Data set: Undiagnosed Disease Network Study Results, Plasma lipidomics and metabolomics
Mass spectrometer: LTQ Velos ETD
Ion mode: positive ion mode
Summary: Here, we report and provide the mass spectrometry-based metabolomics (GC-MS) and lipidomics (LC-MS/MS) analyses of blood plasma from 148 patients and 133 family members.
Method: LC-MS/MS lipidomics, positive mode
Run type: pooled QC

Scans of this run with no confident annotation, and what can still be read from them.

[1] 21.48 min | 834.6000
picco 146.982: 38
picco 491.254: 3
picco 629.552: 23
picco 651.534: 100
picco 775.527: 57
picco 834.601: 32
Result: Ion formula probably C46H86NNaO8P+. Likely class: Glycerophospholipids.
Fragment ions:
  146.982 = C2H5NaO4P+
  775.527 = C43H77NaO8P+ loss of C3H9N
  834.601 = C46H86NNaO8P+ (precursor)

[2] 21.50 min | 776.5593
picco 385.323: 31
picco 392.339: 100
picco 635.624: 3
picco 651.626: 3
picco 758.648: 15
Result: Composition C45H79NO7P+; not identified further. This scan alone may not settle the call.

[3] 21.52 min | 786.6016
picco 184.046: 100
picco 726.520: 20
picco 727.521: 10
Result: Ion formula probably C44H85NO8P+. This scan alone may not settle the call.

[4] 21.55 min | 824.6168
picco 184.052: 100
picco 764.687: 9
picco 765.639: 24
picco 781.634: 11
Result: Ion formula probably C47H87NO8P+.

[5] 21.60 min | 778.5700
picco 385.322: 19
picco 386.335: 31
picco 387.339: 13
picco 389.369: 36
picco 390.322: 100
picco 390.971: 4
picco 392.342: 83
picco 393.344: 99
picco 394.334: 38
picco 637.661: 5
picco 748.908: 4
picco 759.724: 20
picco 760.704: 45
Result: Ion formula probably C45H81NO7P+. This scan alone may not settle the call.

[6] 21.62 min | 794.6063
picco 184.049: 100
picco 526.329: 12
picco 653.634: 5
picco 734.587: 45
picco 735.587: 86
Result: Likely formula C46H84NO7P ([M+H]+, ion C46H85NO7P+). Likely class: Glycerophospholipids. This scan alone may not settle the call.
Fragment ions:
  526.329 = C28H49NO6P+
  734.587 = C44H81NO5P+ loss of C2H4O2

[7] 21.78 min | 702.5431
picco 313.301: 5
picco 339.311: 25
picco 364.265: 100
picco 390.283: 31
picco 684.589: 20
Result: Composition C39H77NO7P+; not identified further. Likely class: Glycerophospholipids. This scan alone may not settle the call.
Fragment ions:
  364.265 = C25H34NO+

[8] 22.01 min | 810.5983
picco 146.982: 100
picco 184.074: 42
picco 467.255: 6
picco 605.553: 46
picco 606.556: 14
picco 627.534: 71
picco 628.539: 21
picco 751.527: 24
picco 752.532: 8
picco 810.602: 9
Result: Composition C44H86NNaO8P+; not identified further. This scan alone may not settle the call.
Fragment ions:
  146.982 = C2H5NaO4P+
  467.255 = C23H41NaO6P+
  605.553 = C39H73O4+
  751.527 = C41H77NaO8P+ loss of C3H9N
  810.602 = C44H86NNaO8P+ (precursor)

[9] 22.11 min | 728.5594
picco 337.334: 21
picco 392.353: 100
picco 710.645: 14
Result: Composition C41H79NO7P+; not identified further. Likely class: Glycerophospholipids. This scan alone may not settle the call.
Fragment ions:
  392.353 = C25H46NO2+

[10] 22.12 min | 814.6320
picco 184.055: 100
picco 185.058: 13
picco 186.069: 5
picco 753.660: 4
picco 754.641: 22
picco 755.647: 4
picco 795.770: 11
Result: Composition C46H89NO8P+; not identified further. This scan alone may not settle the call. Much of the strong signal is not assigned to this ion.

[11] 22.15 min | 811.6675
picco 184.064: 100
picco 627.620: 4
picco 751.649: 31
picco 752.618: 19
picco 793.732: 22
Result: Likely formula C47H91N2O6P ([M+H]+, ion C47H92N2O6P+). Likely class: Sphingolipids. This scan alone may not settle the call.
Fragment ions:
  184.064 = C11H8N2O+•
  751.649 = C45H88N2O4P+ loss of C2H4O2
  752.618 = C44H85N2O5P+•

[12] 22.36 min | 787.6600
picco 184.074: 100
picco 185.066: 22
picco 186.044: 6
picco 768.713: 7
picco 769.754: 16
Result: A weak lead: SM 40:2;O2, C45H89N2O6P, [M+H]+. The selected precursor is its M+2 isotope peak.

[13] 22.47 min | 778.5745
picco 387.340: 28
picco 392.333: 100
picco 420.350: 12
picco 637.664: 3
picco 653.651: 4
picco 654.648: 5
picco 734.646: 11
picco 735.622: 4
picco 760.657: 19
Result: Composition C45H81NO7P+; not identified further. Likely class: Glycerophospholipids. This scan alone may not settle the call.
Fragment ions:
  392.333 = C28H42N+

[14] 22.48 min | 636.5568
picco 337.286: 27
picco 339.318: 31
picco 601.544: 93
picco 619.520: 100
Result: Ion formula probably C39H74NO5+.

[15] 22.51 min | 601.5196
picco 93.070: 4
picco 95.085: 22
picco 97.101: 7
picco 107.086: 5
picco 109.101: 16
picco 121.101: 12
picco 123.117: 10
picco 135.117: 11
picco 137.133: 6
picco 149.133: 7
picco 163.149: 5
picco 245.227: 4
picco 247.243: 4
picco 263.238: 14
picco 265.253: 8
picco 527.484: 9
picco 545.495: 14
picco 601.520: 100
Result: Ion formula probably C39H69O4+.
Fragment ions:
  93.070 = C7H9+
  95.085 = C7H11+
  97.101 = C7H13+
  107.086 = C8H11+
  109.101 = C8H13+
  121.101 = C9H13+
  123.117 = C9H15+
  135.117 = C10H15+
  137.133 = C10H17+
  149.133 = C11H17+
  163.149 = C12H19+
  245.227 = C18H29+
  247.243 = C18H31+
  263.238 = C18H31O+
  265.253 = C18H33O+
  527.484 = C36H63O2+ loss of C3H6O2
  545.495 = C36H65O3+ loss of C3H4O
  601.520 = C39H69O4+ (precursor)

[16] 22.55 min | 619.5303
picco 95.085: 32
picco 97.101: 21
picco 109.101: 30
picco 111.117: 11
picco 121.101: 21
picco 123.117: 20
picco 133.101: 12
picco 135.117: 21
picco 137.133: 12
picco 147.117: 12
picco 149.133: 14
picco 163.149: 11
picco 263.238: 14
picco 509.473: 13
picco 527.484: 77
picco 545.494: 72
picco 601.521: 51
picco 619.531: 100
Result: Likely formula C39H70O5 ([M+H]+, ion C39H71O5+).
Fragment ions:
  95.085 = C7H11+
  97.101 = C7H13+
  109.101 = C8H13+
  111.117 = C8H15+
  121.101 = C9H13+
  123.117 = C9H15+
  133.101 = C10H13+
  135.117 = C10H15+
  137.133 = C10H17+
  147.117 = C11H15+
  149.133 = C11H17+
  163.149 = C12H19+
  263.238 = C18H31O+
  509.473 = C36H61O+ loss of C3H10O4
  527.484 = C36H63O2+ loss of C3H8O3
  545.494 = C36H65O3+ loss of C3H6O2
  601.521 = C39H69O4+ loss of H2O
  619.531 = C39H71O5+ (precursor)

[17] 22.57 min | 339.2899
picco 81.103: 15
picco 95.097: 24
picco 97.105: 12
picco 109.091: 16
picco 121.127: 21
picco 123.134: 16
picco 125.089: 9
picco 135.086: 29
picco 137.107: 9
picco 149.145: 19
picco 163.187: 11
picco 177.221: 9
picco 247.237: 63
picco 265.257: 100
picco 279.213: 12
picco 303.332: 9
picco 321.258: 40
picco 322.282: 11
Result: Ion formula probably C21H39O3+. This scan alone may not settle the call.

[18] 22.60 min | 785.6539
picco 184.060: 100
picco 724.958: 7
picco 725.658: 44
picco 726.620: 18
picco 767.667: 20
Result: Composition C45H90N2O6P+; not identified further.

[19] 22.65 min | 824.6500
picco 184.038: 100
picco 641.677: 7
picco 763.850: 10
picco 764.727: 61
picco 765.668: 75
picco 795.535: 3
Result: Ion formula probably C48H91NO7P+. This scan alone may not settle the call.

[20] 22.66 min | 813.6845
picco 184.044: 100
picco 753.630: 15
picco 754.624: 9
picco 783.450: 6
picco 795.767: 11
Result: Likely the lipid SM 42:2;O2 (C47H93N2O6P, [M+H]+).
Fragment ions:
  753.630 = C44H86N2O5P+ loss of C3H8O

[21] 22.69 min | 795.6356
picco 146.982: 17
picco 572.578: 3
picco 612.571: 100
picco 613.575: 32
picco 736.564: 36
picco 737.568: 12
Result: Likely formula C44H89N2O6P ([M+Na]+, ion C44H89N2NaO6P+). Likely class: Sphingolipids.
Fragment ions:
  146.982 = C2H5NaO4P+
  736.564 = C41H80NNaO6P+ loss of C3H9N

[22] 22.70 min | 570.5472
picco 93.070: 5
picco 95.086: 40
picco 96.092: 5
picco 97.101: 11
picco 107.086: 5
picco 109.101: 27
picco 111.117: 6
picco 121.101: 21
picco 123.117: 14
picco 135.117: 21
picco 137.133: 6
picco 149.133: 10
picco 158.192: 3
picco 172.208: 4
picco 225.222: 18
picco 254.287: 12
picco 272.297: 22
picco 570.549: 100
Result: By mass alone: 149.133 C11H17+, 137.133 C10H17+, 135.117 C10H15+, 123.117 C9H15+, 121.101 C9H13+, 111.117 C8H15+, 109.101 C8H13+, 107.086 C8H11+, 97.101 C7H13+, 95.086 C7H11+, 93.070 C7H9+. Formula: undetermined. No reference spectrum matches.

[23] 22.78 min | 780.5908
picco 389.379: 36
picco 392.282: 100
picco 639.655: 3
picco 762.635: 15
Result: Ion formula probably C45H83NO7P+. This scan alone may not settle the call.
Fragment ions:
  389.379 = C27H49O+
  392.282 = C23H38NO4+

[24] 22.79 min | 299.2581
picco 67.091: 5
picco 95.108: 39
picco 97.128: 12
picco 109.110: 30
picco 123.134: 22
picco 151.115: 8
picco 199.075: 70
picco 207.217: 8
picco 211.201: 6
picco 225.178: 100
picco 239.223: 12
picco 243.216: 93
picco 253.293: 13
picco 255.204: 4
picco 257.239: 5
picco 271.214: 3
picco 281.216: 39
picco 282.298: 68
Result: Composition C18H35O3+; not identified further. This scan alone may not settle the call.

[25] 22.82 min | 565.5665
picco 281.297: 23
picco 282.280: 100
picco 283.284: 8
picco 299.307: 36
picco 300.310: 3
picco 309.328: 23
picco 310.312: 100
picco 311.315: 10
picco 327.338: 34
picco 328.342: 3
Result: [M+H]+ of C36H72N2O2; probably N-[2-(hexadecanoylamino)ethyl]octadecanamide, CCCCCCCCCCCCCCCCCC(=O)NCCNC(=O)CCCCCCCCCCCCCCC or a near isomer. Likely class: Fatty Acyls.
Fragment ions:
  281.297 = C18H37N2+
  282.280 = C18H36NO+
  299.307 = C18H39N2O+
  309.328 = C20H41N2+
  310.312 = C20H40NO+
  327.338 = C20H43N2O+
Chance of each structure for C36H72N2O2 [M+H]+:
  73% N-[2-(hexadecanoylamino)ethyl]octadecanamide, CCCCCCCCCCCCCCCCCC(=O)NCCNC(=O)CCCCCCCCCCCCCCC
  27% not listed
